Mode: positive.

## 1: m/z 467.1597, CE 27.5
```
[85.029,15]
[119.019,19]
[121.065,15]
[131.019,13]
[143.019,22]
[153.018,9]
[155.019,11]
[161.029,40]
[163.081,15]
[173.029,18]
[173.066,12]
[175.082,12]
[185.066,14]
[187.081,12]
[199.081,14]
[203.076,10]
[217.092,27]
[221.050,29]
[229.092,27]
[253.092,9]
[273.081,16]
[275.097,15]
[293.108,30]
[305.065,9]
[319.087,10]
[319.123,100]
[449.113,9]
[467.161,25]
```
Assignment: Small ions: 121.065 C8H9O+, 85.029 C4H5O2+.

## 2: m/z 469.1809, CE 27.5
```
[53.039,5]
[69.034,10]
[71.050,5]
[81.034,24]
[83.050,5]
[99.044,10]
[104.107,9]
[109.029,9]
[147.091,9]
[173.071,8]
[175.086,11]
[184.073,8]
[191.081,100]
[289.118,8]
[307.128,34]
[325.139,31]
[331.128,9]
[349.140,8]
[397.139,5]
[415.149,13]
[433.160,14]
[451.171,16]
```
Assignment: Ion formula probably C21H29N2O10+. Estimated probability 0.85.
Assigned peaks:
  m/z 451.171 C21H27N2O9+ loss of H2O
  m/z 433.160 C21H25N2O8+ loss of 2 H2O
  m/z 415.149 C21H23N2O7+ loss of 3 H2O
  m/z 397.139 C21H21N2O6+ loss of H8O4
  m/z 349.140 C17H21N2O6+ loss of C4H8O4
  m/z 331.128 C17H19N2O5+ loss of C4H10O5
  m/z 325.139 C15H21N2O6+ loss of C6H8O4
  m/z 307.128 C15H19N2O5+ loss of C6H10O5
  m/z 289.118 C15H17N2O4+ loss of C6H12O6
  m/z 191.081 C10H11N2O2+
  m/z 175.086 C10H11N2O+
  m/z 173.071 C10H9N2O+
  m/z 147.091 C9H11N2+
  m/z 109.029 C6H5O2+
  m/z 104.107 C5H14NO+
  m/z 99.044 C5H7O2+
  m/z 83.050 C5H7O+
  m/z 81.034 C5H5O+
  m/z 71.050 C4H7O+
  m/z 69.034 C4H5O+
  m/z 53.039 C4H5+

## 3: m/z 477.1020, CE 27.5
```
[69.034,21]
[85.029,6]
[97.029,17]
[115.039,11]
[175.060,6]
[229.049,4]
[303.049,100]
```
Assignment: Tentatively CC(=O)OC1C(Oc2c(-c3ccc(O)c(O)c3)oc3cc(O)cc(O)c3c2=O)OC(CO)C1O or a related isomer (C22H20O12, [M+H]+). Estimated probability 0.52.
Assigned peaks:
  m/z 303.049 C15H11O7+ loss of C7H10O5
  m/z 229.049 C13H9O4+
  m/z 175.060 C7H11O5+
  m/z 115.039 C5H7O3+
  m/z 97.029 C5H5O2+
  m/z 85.029 C4H5O2+
  m/z 69.034 C4H5O+

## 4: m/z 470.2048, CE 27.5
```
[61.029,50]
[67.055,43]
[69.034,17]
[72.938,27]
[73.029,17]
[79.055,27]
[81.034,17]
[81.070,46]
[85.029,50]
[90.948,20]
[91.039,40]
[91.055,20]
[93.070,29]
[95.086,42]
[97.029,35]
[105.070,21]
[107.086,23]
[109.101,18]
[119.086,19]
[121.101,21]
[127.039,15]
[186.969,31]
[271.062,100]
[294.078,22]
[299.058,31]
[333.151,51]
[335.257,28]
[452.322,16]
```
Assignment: Small ions: 127.039 C6H7O3+, 121.101 C9H13+, 119.086 C9H11+, 109.101 C8H13+, 107.086 C8H11+, 105.070 C8H9+, 97.029 C5H5O2+, 95.086 C7H11+, 93.070 C7H9+, 91.055 C7H7+, 91.039 C3H7O3+, 85.029 C4H5O2+, 81.070 C6H9+, 81.034 C5H5O+, 79.055 C6H7+, 73.029 C3H5O2+, 69.034 C4H5O+, 67.055 C5H7+.

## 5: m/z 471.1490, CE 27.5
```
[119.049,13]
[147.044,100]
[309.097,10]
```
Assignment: The ion is C21H27O12+. Likely class: Cinnamic acids and derivatives. Estimated probability 1.00.
Assigned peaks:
  m/z 309.097 C15H17O7+ loss of C6H10O5
  m/z 147.044 C9H7O2+
  m/z 119.049 C8H7O+
Chance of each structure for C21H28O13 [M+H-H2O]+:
  O=C(C=Cc1ccc(O)cc1)OCC1OC(O)C(OC2OC(CO)C(O)C(O)C2O)C(O)C1O 0.13
  O=C(C=Cc1ccc(O)cc1)OC1C(CO)OC(O)C(O)C1OC1OC(CO)C(O)C(O)C1O 0.07
  O=C(C=Cc1ccc(O)cc1)OC1C(CO)OC(CO)(OC2OC(CO)C(O)C(O)C2O)C1O (in silico) 0.05
  something else 0.75

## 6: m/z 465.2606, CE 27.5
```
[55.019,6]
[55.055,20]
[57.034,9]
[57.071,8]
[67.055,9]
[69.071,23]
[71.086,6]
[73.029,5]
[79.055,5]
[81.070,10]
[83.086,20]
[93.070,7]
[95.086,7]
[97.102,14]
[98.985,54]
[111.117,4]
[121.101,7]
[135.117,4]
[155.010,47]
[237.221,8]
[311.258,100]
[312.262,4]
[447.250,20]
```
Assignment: Probably LPG 16:1, C22H43O9P, as [M+H-H2O]+. Estimated probability 0.70.
Assigned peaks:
  m/z 447.250 C22H40O7P+ loss of H2O
  m/z 311.258 C19H35O3+ loss of C3H7O5P
  m/z 237.221 C16H29O+
  m/z 155.010 C3H8O5P+
  m/z 135.117 C10H15+
  m/z 121.101 C9H13+
  m/z 111.117 C8H15+
  m/z 98.985 H4O4P+
  m/z 97.102 C7H13+
  m/z 95.086 C7H11+
  m/z 93.070 C7H9+
  m/z 83.086 C6H11+
  m/z 81.070 C6H9+
  m/z 79.055 C6H7+
  m/z 73.029 C3H5O2+
  m/z 71.086 C5H11+
  m/z 69.071 C5H9+
  m/z 67.055 C5H7+
  m/z 57.071 C4H9+
  m/z 57.034 C3H5O+
  m/z 55.055 C4H7+
  m/z 55.019 C3H3O+

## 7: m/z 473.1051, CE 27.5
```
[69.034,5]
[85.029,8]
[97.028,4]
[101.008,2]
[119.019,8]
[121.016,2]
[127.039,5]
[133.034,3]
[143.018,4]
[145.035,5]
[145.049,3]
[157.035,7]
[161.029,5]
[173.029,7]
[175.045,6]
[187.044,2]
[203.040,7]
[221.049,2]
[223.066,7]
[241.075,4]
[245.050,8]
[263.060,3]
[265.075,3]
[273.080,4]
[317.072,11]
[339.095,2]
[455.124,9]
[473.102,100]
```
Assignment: Small ions: 127.039 C6H7O3+, 97.028 C5H5O2+, 85.029 C4H5O2+, 69.034 C4H5O+.

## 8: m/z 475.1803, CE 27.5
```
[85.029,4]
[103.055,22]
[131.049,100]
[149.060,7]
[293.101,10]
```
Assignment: Tentatively O=C(C=Cc1ccccc1)OCC1OC(OCC(O)C(O)C(O)C(O)CO)C(O)C(O)C1O or a related isomer (C21H30O12, [M+H]+). Estimated probability 0.67.
Assigned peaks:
  m/z 293.101 C15H17O6+ loss of C6H14O6
  m/z 149.060 C9H9O2+
  m/z 131.049 C9H7O+
  m/z 103.055 C8H7+
  m/z 85.029 C4H5O2+
Chance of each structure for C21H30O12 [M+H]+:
  O=C(C=Cc1ccccc1)OCC1OC(OCC(O)C(O)C(O)C(O)CO)C(O)C(O)C1O 0.67
  something else 0.33

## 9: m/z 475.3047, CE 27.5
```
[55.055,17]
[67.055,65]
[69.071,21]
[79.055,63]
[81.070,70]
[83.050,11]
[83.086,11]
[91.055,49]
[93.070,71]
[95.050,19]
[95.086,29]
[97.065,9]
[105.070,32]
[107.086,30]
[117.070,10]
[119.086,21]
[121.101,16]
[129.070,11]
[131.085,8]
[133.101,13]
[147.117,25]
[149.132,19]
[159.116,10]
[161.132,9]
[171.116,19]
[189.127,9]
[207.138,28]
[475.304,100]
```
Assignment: Ion formula probably C28H43O6+. Estimated probability 0.59.
Assigned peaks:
  m/z 475.304 C28H43O6+ precursor
  m/z 207.138 C13H19O2+
  m/z 189.127 C13H17O+
  m/z 171.116 C13H15+
  m/z 161.132 C12H17+
  m/z 159.116 C12H15+
  m/z 149.132 C11H17+
  m/z 147.117 C11H15+
  m/z 133.101 C10H13+
  m/z 131.085 C10H11+
  m/z 129.070 C10H9+
  m/z 121.101 C9H13+
  m/z 119.086 C9H11+
  m/z 117.070 C9H9+
  m/z 107.086 C8H11+
  m/z 105.070 C8H9+
  m/z 97.065 C6H9O+
  m/z 95.086 C7H11+
  m/z 95.050 C6H7O+
  m/z 93.070 C7H9+
  m/z 91.055 C7H7+
  m/z 83.086 C6H11+
  m/z 83.050 C5H7O+
  m/z 81.070 C6H9+
  m/z 79.055 C6H7+
  m/z 69.071 C5H9+
  m/z 67.055 C5H7+
  m/z 55.055 C4H7+

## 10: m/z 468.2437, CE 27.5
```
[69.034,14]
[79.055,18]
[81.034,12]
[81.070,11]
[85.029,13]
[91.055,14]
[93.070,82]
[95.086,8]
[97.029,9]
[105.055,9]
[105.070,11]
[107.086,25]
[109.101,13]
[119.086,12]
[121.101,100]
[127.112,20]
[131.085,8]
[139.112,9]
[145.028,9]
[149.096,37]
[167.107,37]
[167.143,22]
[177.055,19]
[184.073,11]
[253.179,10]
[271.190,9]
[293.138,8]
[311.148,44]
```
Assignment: Small ions: 167.143 C11H19O+, 149.096 C10H13O+, 139.112 C9H15O+, 131.085 C10H11+, 127.112 C8H15O+, 121.101 C9H13+, 119.086 C9H11+, 109.101 C8H13+, 107.086 C8H11+, 105.070 C8H9+, 105.055 C4H9O3+, 97.029 C5H5O2+, 95.086 C7H11+, 93.070 C7H9+, 91.055 C7H7+, 85.029 C4H5O2+, 81.070 C6H9+, 81.034 C5H5O+, 79.055 C6H7+, 69.034 C4H5O+.

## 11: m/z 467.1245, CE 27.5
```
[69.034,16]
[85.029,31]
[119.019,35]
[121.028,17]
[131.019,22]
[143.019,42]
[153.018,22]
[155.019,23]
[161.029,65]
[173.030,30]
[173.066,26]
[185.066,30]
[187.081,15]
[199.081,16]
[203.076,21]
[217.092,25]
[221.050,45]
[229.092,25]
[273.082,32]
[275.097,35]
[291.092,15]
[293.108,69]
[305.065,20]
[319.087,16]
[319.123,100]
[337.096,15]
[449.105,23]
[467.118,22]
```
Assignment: Mass differences fit C12H20O10 to 143.019. Small ions: 85.029 C4H5O2+.

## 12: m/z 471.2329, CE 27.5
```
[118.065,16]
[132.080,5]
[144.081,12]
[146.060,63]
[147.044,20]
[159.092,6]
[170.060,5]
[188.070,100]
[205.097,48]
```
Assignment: Formula candidates: C22H35N2O9+ 0.56. Under C22H35N2O9+: peaks explained: 205.097 C11H13N2O2+, 188.070 C11H10NO2+, 170.060 C11H8NO+, 159.092 C10H11N2+, 147.044 C9H7O2+, 146.060 C9H8NO+, 144.081 C10H10N+, 132.080 C9H10N+, 118.065 C8H8N+.

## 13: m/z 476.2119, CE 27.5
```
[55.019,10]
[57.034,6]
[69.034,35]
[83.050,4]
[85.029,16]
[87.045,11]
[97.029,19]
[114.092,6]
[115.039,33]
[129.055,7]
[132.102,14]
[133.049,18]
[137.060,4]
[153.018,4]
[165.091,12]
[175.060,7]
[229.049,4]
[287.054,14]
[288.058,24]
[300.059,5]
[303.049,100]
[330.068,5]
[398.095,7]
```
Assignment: C21H34NO11+; most likely C21H30O11 as [M+NH4]+. No structure assigned. Estimated probability 0.82.
Assigned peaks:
  m/z 229.049 C13H9O4+
  m/z 175.060 C7H11O5+
  m/z 165.091 C10H13O2+
  m/z 153.018 C7H5O4+
  m/z 137.060 C8H9O2+
  m/z 133.049 C5H9O4+
  m/z 129.055 C6H9O3+
  m/z 115.039 C5H7O3+
  m/z 97.029 C5H5O2+
  m/z 87.045 C4H7O2+
  m/z 85.029 C4H5O2+
  m/z 83.050 C5H7O+
  m/z 69.034 C4H5O+
  m/z 57.034 C3H5O+
  m/z 55.019 C3H3O+
Chance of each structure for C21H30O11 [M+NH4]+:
  Gein, C=CCc1ccc(OC2OC(COC3OCC(O)C(O)C3O)C(O)C(O)C2O)c(OC)c1 0.15
  2-Methoxy-4-allylphenyl 6-O-apio-furanosyl-glucopyranoside, C=CCc1ccc(OC2OC(COC3OCC(O)(CO)C3O)C(O)C(O)C2O)c(OC)c1 0.09
  something else 0.76

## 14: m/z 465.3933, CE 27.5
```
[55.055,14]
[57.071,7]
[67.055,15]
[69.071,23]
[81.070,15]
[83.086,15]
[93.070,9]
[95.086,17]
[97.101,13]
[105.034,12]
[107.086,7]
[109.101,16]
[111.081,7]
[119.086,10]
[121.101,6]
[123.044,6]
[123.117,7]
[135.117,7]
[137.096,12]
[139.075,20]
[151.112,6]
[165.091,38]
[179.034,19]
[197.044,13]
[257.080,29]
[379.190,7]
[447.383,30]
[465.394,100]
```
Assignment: C29H53O4+; most likely C29H52O4 as [M+H]+. No structure assigned. Estimated probability 0.74.
Assigned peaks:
  m/z 465.394 C29H53O4+ precursor
  m/z 447.383 C29H51O3+ loss of H2O
  m/z 165.091 C10H13O2+
  m/z 151.112 C10H15O+
  m/z 139.075 C8H11O2+
  m/z 137.096 C9H13O+
  m/z 135.117 C10H15+
  m/z 123.117 C9H15+
  m/z 123.044 C7H7O2+
  m/z 121.101 C9H13+
  m/z 119.086 C9H11+
  m/z 111.081 C7H11O+
  m/z 109.101 C8H13+
  m/z 107.086 C8H11+
  m/z 105.034 C7H5O+
  m/z 97.101 C7H13+
  m/z 95.086 C7H11+
  m/z 93.070 C7H9+
  m/z 83.086 C6H11+
  m/z 81.070 C6H9+
  m/z 69.071 C5H9+
  m/z 67.055 C5H7+
  m/z 57.071 C4H9+
  m/z 55.055 C4H7+
Chance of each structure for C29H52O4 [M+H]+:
  CC1=C(C)C(O)(C(C)O)C2(CCC(C)(CCCC(C)CCCC(C)CCCC(C)C)O2)C1=O (in silico) 0.11
  something else 0.89

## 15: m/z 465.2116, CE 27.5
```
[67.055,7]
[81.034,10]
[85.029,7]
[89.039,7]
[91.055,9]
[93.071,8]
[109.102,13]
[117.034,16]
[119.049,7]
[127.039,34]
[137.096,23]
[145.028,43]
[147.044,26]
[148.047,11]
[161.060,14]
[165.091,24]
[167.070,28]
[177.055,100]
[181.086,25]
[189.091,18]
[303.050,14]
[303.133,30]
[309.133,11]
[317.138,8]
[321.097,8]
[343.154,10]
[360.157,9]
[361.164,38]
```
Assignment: Formula candidates: C24H33O9+ 0.76. Top candidate: [M+H]+ of C24H32O9. Under C24H33O9+: main product ions: 361.164 C20H25O6+, 343.154 C20H23O5+, 321.097 C16H17O7+, 317.138 C18H21O5+, 309.133 C16H21O6+, 189.091 C12H13O2+, 181.086 C10H13O3+, 177.055 C10H9O3+, 167.070 C9H11O3+, 165.091 C10H13O2+, 161.060 C10H9O2+, 147.044 C9H7O2+, 145.028 C9H5O2+, 137.096 C9H13O+, 127.039 C6H7O3+, 119.049 C8H7O+, 117.034 C8H5O+, 109.102 C8H13+, 93.071 C7H9+, 91.055 C7H7+, 89.039 C7H5+, 85.029 C4H5O2+, 81.034 C5H5O+, 67.055 C5H7+.

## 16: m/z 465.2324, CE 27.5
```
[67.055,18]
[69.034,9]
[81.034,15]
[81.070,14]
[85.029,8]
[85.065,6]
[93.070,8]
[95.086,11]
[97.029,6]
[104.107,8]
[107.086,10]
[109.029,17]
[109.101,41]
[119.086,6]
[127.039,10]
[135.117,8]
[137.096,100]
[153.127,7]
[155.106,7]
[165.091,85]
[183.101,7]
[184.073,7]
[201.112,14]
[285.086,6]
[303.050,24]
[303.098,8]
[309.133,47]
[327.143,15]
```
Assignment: Ion formula probably C21H37O11+. Estimated probability 0.83.
Assigned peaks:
  m/z 201.112 C10H17O4+
  m/z 183.101 C10H15O3+
  m/z 165.091 C10H13O2+
  m/z 155.106 C9H15O2+
  m/z 153.127 C10H17O+
  m/z 137.096 C9H13O+
  m/z 135.117 C10H15+
  m/z 127.039 C6H7O3+
  m/z 119.086 C9H11+
  m/z 109.101 C8H13+
  m/z 109.029 C6H5O2+
  m/z 107.086 C8H11+
  m/z 97.029 C5H5O2+
  m/z 95.086 C7H11+
  m/z 93.070 C7H9+
  m/z 85.065 C5H9O+
  m/z 85.029 C4H5O2+
  m/z 81.070 C6H9+
  m/z 81.034 C5H5O+
  m/z 69.034 C4H5O+
  m/z 67.055 C5H7+

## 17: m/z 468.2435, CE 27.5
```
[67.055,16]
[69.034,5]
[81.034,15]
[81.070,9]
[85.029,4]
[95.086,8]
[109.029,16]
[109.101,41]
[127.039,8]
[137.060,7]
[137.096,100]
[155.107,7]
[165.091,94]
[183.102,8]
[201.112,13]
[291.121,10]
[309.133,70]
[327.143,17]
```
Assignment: C20H38NO11+; most likely C20H34O11 as [M+NH4]+. No structure assigned. Estimated probability 0.87.
Assigned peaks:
  m/z 201.112 C10H17O4+
  m/z 183.102 C10H15O3+
  m/z 165.091 C10H13O2+
  m/z 155.107 C9H15O2+
  m/z 137.096 C9H13O+
  m/z 137.060 C8H9O2+
  m/z 127.039 C6H7O3+
  m/z 109.101 C8H13+
  m/z 109.029 C6H5O2+
  m/z 95.086 C7H11+
  m/z 85.029 C4H5O2+
  m/z 81.070 C6H9+
  m/z 81.034 C5H5O+
  m/z 69.034 C4H5O+
  m/z 67.055 C5H7+

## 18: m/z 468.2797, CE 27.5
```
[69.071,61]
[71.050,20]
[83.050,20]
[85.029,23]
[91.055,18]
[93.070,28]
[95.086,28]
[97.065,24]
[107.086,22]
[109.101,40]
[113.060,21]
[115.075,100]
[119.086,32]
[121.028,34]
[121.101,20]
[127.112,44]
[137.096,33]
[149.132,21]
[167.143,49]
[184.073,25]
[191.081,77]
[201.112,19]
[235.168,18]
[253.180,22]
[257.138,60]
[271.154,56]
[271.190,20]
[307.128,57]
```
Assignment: Small ions: 149.132 C11H17+, 137.096 C9H13O+, 127.112 C8H15O+, 121.101 C9H13+, 119.086 C9H11+, 115.075 C6H11O2+, 113.060 C6H9O2+, 109.101 C8H13+, 107.086 C8H11+, 97.065 C6H9O+, 95.086 C7H11+, 93.070 C7H9+, 91.055 C7H7+, 85.029 C4H5O2+, 83.050 C5H7O+, 71.050 C4H7O+, 69.071 C5H9+.

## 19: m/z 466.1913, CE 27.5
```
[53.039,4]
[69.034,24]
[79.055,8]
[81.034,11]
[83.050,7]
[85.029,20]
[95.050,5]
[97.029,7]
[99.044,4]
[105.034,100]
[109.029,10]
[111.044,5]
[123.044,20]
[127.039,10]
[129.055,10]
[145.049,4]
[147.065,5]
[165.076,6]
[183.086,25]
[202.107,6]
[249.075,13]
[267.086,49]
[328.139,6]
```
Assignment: Tentatively O=C(OCC1OC(OCC(O)C(O)C(O)C(O)CO)C(O)C(O)C1O)c1ccccc1 or a related isomer (C19H28O12, [M+NH4]+). Likely class: Fatty Acyls. Estimated probability 0.51.
Assigned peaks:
  m/z 328.139 C15H22NO7+ loss of C4H10O5
  m/z 249.075 C13H13O5+
  m/z 202.107 C9H16NO4+
  m/z 183.086 C6H15O6+
  m/z 165.076 C6H13O5+
  m/z 147.065 C6H11O4+
  m/z 145.049 C6H9O4+
  m/z 129.055 C6H9O3+
  m/z 127.039 C6H7O3+
  m/z 123.044 C7H7O2+
  m/z 111.044 C6H7O2+
  m/z 109.029 C6H5O2+
  m/z 105.034 C7H5O+
  m/z 99.044 C5H7O2+
  m/z 97.029 C5H5O2+
  m/z 95.050 C6H7O+
  m/z 85.029 C4H5O2+
  m/z 83.050 C5H7O+
  m/z 81.034 C5H5O+
  m/z 79.055 C6H7+
  m/z 69.034 C4H5O+
  m/z 53.039 C4H5+
Chance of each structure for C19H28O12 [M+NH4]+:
  O=C(OCC1OC(OCC(O)C(O)C(O)C(O)CO)C(O)C(O)C1O)c1ccccc1 0.32
  something else 0.68
